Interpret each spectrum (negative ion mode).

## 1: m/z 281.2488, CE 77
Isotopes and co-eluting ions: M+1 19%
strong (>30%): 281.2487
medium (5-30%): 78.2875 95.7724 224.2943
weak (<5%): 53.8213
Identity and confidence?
Ion formula C18H33O2-; adduct and structure open. This scan alone may not settle the call. Eluted at 439 s.

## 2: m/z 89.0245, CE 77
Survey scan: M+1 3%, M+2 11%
strong (>30%): 43.0190 [C2H3O- (loss of CH2O2)] 89.0246 [precursor]
medium (5-30%): 41.2781 45.1424 54.3450 73.2710
Best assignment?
Ion formula C3H5O3-; adduct and structure open. This scan alone may not settle the call. Eluted at 438 s.

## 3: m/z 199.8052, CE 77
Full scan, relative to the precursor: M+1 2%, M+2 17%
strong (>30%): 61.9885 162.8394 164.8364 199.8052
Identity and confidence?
Reads as inorganic or metal-containing ion. This scan alone may not settle the call. Eluted at 438 s.

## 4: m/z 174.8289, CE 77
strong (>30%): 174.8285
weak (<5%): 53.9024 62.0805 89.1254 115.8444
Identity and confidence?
Reads as inorganic or metal-containing ion. This scan alone may not settle the call. Eluted at 441 s.

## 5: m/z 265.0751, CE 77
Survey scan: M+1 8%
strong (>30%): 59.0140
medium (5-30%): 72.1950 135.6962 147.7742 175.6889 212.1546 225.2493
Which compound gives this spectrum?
Ion formula C10H17O6S-; adduct and structure open. This scan alone may not settle the call. Much of the strong signal is not assigned to this ion. Eluted at 439 s.

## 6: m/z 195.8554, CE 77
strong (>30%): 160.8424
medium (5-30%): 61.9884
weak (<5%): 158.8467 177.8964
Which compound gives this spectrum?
Reads as inorganic or metal-containing ion. This scan alone may not settle the call. The spectrum may be mixed. Eluted at 440 s.

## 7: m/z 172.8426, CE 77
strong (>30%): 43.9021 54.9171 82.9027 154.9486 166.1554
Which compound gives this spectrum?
Reads as inorganic or metal-containing ion. The spectrum may be mixed. Eluted at 440 s.

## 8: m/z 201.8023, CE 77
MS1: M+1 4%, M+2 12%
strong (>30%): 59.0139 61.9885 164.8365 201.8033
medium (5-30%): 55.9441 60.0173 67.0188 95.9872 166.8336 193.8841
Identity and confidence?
Reads as inorganic or metal-containing ion. This scan alone may not settle the call. Eluted at 439 s.

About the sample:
Source: Escherichia coli
Instrument: Thermo Orbitrap Exploris 240
Strain: clinical isolate
Treatment: untreated growth control
Material: bacterial cell pellet
Time: 4 h
Project: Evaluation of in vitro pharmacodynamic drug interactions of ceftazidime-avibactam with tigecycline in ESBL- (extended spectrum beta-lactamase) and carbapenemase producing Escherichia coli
